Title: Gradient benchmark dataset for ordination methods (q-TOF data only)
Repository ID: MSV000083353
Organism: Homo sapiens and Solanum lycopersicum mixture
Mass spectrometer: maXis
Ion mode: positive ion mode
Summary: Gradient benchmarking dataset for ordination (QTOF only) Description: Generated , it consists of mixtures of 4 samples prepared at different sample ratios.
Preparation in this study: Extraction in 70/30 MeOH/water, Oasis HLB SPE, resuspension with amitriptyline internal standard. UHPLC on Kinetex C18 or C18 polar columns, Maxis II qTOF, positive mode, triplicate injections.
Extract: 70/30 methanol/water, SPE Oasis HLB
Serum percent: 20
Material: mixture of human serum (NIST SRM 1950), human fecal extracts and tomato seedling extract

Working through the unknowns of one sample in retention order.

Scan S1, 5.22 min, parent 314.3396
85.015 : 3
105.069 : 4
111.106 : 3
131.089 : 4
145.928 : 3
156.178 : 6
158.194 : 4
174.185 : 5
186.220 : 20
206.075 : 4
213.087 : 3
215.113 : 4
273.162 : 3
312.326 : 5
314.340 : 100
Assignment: The ion is C20H44NO+. This scan alone may not settle the call.

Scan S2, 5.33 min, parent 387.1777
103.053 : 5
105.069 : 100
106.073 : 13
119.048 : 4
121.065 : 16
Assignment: [M+H]+ of C22H26O6; a weak lead is Cc1ccc(C2OC3COC(c4ccc(C)cc4)OC3C(C(O)CO)O2)cc1 or something close to it. Confidence 0.52.
Candidates for C22H26O6 [M+H]+, with the chance of each: Cc1ccc(C2OC3COC(c4ccc(C)cc4)OC3C(C(O)CO)O2)cc1, p=0.33 | Cc1ccc(C2OCC(C3OC(c4ccc(C)cc4)OC3C(O)CO)O2)cc1, p=0.05 | Cc1ccc(C2OCC(C(O)C(O)C3COC(c4ccc(C)cc4)O3)O2)cc1, p=0.04 | not listed, p=0.58
Peak formulas, by exact mass: 103.053 C8H7+ | 105.069 C8H9+ | 119.048 C8H7O+ | 121.065 C8H9O+

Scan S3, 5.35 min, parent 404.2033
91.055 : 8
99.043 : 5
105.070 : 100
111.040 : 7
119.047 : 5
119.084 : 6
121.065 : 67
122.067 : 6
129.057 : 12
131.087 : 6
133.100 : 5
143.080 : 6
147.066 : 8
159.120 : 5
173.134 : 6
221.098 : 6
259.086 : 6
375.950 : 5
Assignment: C22H30NO6+; most likely C22H26O6 as [M+NH4]+. No structure assigned. This scan alone may not settle the call. Confidence 0.90.
Candidates for C22H26O6 [M+NH4]+, with the chance of each: Cc1ccc(C2OC3COC(c4ccc(C)cc4)OC3C(C(O)CO)O2)cc1, p=0.37 | Cc1ccc(C2OCC(C(O)C(O)C3COC(c4ccc(C)cc4)O3)O2)cc1, p=0.07 | Cc1ccccc1C1OC2COC(c3ccccc3C)OC2C(C(O)CO)O1, p=0.04 | Cc1ccc(C2OCC(C3OC(c4ccc(C)cc4)OC3C(O)CO)O2)cc1, p=0.04 | not listed, p=0.48
Peak formulas, by exact mass: 99.043 C5H7O2+ | 105.070 C8H9+ | 119.084 C9H11+ | 121.065 C8H9O+ | 133.100 C10H13+

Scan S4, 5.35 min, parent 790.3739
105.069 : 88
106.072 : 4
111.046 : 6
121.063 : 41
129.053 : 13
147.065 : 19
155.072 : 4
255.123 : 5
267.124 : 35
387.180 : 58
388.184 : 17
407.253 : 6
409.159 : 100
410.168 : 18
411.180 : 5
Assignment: C44H56NO12+; most likely C22H26O6 as [2M+NH4]+. No structure assigned. Another ion of the same compound would help confirm this. Confidence 0.85.
Peak formulas, by exact mass: 105.069 C8H9+ | 121.063 C8H9O+ | 147.065 C6H11O4+ | 267.124 C17H17NO2+• | 387.180 C22H27O6+ | 409.159 C31H21O+ | 411.180 C24H27O6+

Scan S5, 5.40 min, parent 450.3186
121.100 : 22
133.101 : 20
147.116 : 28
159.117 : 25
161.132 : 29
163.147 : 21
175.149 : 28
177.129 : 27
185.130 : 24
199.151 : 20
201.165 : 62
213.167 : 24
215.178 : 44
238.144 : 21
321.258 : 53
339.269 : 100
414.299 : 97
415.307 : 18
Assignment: [M+H]+ of C26H43NO5; best candidate, uncertain: Glycoursodeoxycholic acid, CC(CCC(=O)NCC(=O)O)C1CCC2C3C(O)CC4CC(O)CCC4(C)C3CCC12C. Confidence 0.67.
Candidates for C26H43NO5 [M+H]+, with the chance of each: Glycoursodeoxycholic acid, CC(CCC(=O)NCC(=O)O)C1CCC2C3C(O)CC4CC(O)CCC4(C)C3CCC12C, p=0.67 | glycodeoxycholic acid, CC(CCC(=O)NCC(=O)O)C1CCC2C3CCC4CC(O)CCC4(C)C3CC(O)C12C, p=0.03 | not listed, p=0.30
Peak formulas, by exact mass: 121.100 C9H13+ | 133.101 C10H13+ | 147.116 C11H15+ | 159.117 C12H15+ | 161.132 C12H17+ | 163.147 C12H19+ | 215.178 C16H23+ | 238.144 C13H20NO3+ | 321.258 C24H33+ | 339.269 C24H35O+ | 414.299 C26H40NO3+ loss of 2 H2O | 415.307 C26H41NO3+•

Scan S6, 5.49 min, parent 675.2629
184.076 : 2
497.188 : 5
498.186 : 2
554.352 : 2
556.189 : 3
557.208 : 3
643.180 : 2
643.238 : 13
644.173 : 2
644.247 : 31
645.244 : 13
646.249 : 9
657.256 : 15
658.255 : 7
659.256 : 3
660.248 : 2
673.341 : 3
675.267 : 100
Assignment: Precursor loses H2O to 657.256, CH4O to 643.238. Tentative formulas, best first: C38H40N2NaO8+, score 0.31; C35H39N4O10+, score 0.21.

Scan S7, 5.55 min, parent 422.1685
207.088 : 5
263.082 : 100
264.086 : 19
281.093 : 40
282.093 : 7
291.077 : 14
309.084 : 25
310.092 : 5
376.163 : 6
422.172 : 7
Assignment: Not annotated.

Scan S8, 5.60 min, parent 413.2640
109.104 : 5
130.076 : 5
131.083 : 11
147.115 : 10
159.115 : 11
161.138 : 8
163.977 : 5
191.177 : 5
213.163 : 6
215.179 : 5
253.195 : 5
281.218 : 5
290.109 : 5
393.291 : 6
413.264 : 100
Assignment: C24H38NaO4+; most likely C24H38O4 as [M+Na]+. No structure assigned. Confidence 0.71.
Candidates for C24H38O4 [M+Na]+, with the chance of each: Apocholic acid, CC(CCC(=O)O)C1CCC2=C3CCC4CC(O)CCC4(C)C3CC(O)C21C, p=0.13 | 3beta,12alpha-Dihydroxychol-5-en-24-oic Acid, CC(CCC(=O)O)C1CCC2C3CC=C4CC(O)CCC4(C)C3CC(O)C12C, p=0.04 | 3beta,7alpha-Dihydroxychol-4-en-24-oic Acid, CC(CCC(=O)O)C1CCC2C3C(O)CC4=CC(O)CCC4(C)C3CCC12C, p=0.04 | not listed, p=0.79
Peak formulas, by exact mass: 213.163 C16H21+ | 215.179 C16H23+ | 253.195 C19H25+ | 413.264 C24H38NaO4+ precursor

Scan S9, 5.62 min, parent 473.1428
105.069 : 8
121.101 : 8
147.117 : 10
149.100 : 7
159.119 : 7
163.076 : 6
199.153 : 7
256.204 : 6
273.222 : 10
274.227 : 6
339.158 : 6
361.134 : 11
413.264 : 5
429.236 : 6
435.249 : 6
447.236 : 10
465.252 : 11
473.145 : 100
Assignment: The ion is C22H27ClN2NaO6+. Another ion of the same compound would help confirm this.

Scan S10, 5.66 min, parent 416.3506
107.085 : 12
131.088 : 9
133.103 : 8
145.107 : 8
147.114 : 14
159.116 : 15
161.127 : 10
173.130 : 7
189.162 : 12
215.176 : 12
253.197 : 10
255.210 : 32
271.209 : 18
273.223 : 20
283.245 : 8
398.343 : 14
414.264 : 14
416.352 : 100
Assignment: [M+H]+ of C27H45NO2; best candidate, uncertain: Tomatidine, CC1CCC2(NC1)OC1CC3C4CCC5CC(O)CCC5(C)C4CCC3(C)C1C2C.

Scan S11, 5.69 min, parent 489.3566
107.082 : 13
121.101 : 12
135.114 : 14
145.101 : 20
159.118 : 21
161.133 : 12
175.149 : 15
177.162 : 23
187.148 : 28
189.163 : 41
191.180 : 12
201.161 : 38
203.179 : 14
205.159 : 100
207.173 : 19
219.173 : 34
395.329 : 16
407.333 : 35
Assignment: Likely euscaphic acid, CC1CCC2(C(=O)O)CCC3(C)C(=CCC4C5(C)CC(O)C(O)C(C)(C)C5CCC43C)C2C1(C)O or a close isomer (C30H48O5, [M+H]+). Confidence 0.90.
Candidates for C30H48O5 [M+H]+, with the chance of each: euscaphic acid, CC1CCC2(C(=O)O)CCC3(C)C(=CCC4C5(C)CC(O)C(O)C(C)(C)C5CCC43C)C2C1(C)O, p=0.24 | arjunic acid, CC1(C)CCC2(C(=O)O)CCC3(C)C(=CCC4C5(C)CC(O)C(O)C(C)(C)C5CCC43C)C2C1O, p=0.07 | CC(C(=O)O)C1(O)CCC2C3=CCC4C5(C)CC(O)C(O)C(C)(C)C5CCC4(C)C3(C)CCC21C, p=0.04 | CC1(C)CCC2(C(=O)O)CCC3(C)C(=CCC4C5(C)CC(O)C(O)C(C)(C)C5CCC43C)C2(O)C1, p=0.04 | not listed, p=0.61
Peak formulas, by exact mass: 121.101 C9H13+ | 145.101 C11H13+ | 161.133 C12H17+ | 187.148 C14H19+ | 189.163 C14H21+ | 203.179 C15H23+ | 205.159 C14H21O+ | 207.173 C14H23O+ | 219.173 C15H23O+ | 395.329 C28H43O+ loss of C2H6O4

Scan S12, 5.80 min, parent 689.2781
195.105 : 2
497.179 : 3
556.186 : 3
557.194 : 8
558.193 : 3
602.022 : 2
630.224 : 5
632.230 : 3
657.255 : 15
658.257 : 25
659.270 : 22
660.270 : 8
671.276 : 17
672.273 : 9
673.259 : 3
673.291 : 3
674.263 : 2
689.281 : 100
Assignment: Precursor loses CH2O to 659.270, CH4O to 657.255.

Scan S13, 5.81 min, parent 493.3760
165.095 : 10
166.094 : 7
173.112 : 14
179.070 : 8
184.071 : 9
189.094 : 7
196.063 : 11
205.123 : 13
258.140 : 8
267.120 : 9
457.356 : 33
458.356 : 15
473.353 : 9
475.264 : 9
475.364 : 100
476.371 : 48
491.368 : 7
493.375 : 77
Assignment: Ion formula probably C32H49N2O2+. This scan alone may not settle the call.

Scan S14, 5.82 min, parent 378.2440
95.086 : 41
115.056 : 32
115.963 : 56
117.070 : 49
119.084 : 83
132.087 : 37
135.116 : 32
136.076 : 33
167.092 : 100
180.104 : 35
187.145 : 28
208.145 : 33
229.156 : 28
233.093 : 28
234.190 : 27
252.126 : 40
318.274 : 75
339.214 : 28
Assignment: Small ions: 135.116 C10H15+, 117.070 C9H9+, 95.086 C7H11+.

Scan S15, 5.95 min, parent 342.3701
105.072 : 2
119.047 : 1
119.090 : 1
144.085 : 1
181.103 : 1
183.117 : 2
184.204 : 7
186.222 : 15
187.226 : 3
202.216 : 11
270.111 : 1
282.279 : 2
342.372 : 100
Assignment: C22H48NO+; most likely C22H48NO as [M]+. No structure assigned. This scan alone may not settle the call. Confidence 0.88.
Candidates for C22H48NO [M]+, with the chance of each: CCCCCCCCCC[N+](C)(C)CCCCCCCCCCO (in silico), p=0.16 | decyl-(2-hydroxydecyl)-dimethylazanium, CCCCCCCCCC[N+](C)(C)CC(O)CCCCCCCC, p=0.05 | not listed, p=0.79
Peak formulas, by exact mass: 186.222 C12H28N+ | 202.216 C12H28NO+ | 342.372 C22H48NO+ precursor

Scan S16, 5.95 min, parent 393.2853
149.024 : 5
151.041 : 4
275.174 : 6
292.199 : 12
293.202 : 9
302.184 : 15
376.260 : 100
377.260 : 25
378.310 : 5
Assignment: [M+NH4]+ of C21H33N3O3; a weak lead is CC(C)(C)C(=O)Nc1cc(NC(=O)C(C)(C)C)cc(NC(=O)C(C)(C)C)c1 or something close to it. Confidence 0.51.
Candidates for C21H33N3O3 [M+NH4]+, with the chance of each: CC(C)(C)C(=O)Nc1cc(NC(=O)C(C)(C)C)cc(NC(=O)C(C)(C)C)c1, p=0.38 | N-[3,5-bis(2-methylbutanoylamino)phenyl]-2-methylbutanamide, CCC(C)C(=O)Nc1cc(NC(=O)C(C)CC)cc(NC(=O)C(C)CC)c1, p=0.05 | not listed, p=0.57
Peak formulas, by exact mass: 149.024 C8H5O3+ | 275.174 C16H23N2O2+ | 293.202 C20H25N2+ | 376.260 C21H34N3O3+ loss of NH3

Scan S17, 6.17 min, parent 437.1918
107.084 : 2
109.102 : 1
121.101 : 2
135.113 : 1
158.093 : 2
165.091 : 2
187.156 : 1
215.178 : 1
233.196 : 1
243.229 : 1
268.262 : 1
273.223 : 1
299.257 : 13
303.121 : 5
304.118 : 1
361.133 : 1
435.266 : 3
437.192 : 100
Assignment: Ion formula probably C24H30NaO6+. This scan alone may not settle the call.

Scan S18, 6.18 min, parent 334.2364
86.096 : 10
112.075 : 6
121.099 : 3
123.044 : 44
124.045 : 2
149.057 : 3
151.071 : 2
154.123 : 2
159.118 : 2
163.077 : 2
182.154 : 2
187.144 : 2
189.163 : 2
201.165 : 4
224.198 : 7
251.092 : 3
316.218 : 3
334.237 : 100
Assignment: The ion is C20H32NO3+. This scan alone may not settle the call. Confidence 0.97.
Peak formulas, by exact mass: 86.096 C5H12N+ | 112.075 C6H10NO+ | 123.044 C7H7O2+ | 189.163 C14H21+ | 334.237 C20H32NO3+ precursor

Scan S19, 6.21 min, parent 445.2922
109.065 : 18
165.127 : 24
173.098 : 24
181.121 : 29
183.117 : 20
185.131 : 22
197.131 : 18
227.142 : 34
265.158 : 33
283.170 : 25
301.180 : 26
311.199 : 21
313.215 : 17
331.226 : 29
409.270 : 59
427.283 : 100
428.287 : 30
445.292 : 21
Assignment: C27H41O5+; most likely C27H40O5 as [M+H]+. No structure assigned. Confidence 0.89.
Candidates for C27H40O5 [M+H]+, with the chance of each: CC1CCC2(OC1)OC1CC3C4CCC5=CC(O)C(O)CC5(C)C4CC(=O)C3(C)C1C2C, p=0.10 | CC1CCC2(OC1)OC1CC3C4CCC5CC(=O)CCC5(C)C4CC(=O)C3(C)C1(O)C2C, p=0.05 | not listed, p=0.85
Peak formulas, by exact mass: 109.065 C7H9O+ | 165.127 C11H17O+ | 181.121 C11H17O2+ | 183.117 C14H15+ | 185.131 C14H17+ | 197.131 C15H17+ | 227.142 C16H19O+ | 283.170 C19H23O2+ | 301.180 C19H25O3+ | 311.199 C21H27O2+ | 313.215 C21H29O2+ | 331.226 C21H31O3+ | 427.283 C27H39O4+ loss of H2O | 445.292 C27H41O5+ precursor

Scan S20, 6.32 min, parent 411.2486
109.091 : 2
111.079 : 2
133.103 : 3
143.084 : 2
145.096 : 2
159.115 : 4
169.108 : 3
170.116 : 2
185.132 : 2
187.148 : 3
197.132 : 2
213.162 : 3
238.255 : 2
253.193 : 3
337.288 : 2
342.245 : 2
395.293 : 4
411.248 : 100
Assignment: Ion formula probably C24H36NaO4+.

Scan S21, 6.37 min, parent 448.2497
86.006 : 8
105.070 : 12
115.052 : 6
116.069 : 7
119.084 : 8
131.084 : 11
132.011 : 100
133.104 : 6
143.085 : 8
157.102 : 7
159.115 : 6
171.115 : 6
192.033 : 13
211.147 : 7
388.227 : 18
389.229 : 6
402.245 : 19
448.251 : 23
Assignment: Precursor loses CH2O2 to 402.245. Small ions: 143.085 C11H11+, 119.084 C9H11+, 105.070 C8H9+.

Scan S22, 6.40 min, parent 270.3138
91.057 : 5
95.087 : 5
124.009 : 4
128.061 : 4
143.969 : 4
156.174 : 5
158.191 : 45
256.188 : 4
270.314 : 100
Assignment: Ion formula probably C18H40N+.

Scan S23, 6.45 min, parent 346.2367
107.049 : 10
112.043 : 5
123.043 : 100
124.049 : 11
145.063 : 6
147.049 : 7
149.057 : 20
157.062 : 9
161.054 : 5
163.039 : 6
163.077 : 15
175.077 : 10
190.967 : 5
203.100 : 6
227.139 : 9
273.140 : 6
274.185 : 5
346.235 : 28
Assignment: The ion is C21H32NO3+. This scan alone may not settle the call. Confidence 0.91.
Peak formulas, by exact mass: 107.049 C7H7O+ | 123.043 C7H7O2+ | 145.063 C10H9O+ | 163.039 C9H7O3+ | 346.235 C21H32NO3+ precursor

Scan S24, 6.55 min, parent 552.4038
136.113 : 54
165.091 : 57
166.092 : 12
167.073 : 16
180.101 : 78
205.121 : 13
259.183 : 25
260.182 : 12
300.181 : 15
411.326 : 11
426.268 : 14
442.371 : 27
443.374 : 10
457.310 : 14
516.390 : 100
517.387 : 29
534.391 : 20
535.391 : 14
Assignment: Not annotated.

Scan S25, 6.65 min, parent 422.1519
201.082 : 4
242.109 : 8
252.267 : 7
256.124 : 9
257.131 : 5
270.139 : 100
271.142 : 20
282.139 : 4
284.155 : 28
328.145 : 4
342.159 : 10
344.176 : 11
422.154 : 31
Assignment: [M+H]+ of C20H24FN3O4S; a weak lead is CC(C)c1nc(N(C)S(C)(=O)=O)nc(-c2ccc(F)cc2)c1C=CC1OCCO1 or something close to it. Confidence 0.52.
Peak formulas, by exact mass: 201.082 C12H10FN2+ | 256.124 C15H15FN3+ | 257.131 C12H21N2O2S+ | 270.139 C16H17FN3+ | 282.139 C17H17FN3+ | 284.155 C17H19FN3+ | 328.145 C18H19FN3O2+ loss of C2H6O2S | 342.159 C19H21FN3O2+ loss of CH4O2S | 344.176 C19H23FN3O2+ loss of CH2O2S | 422.154 C20H25FN3O4S+ precursor
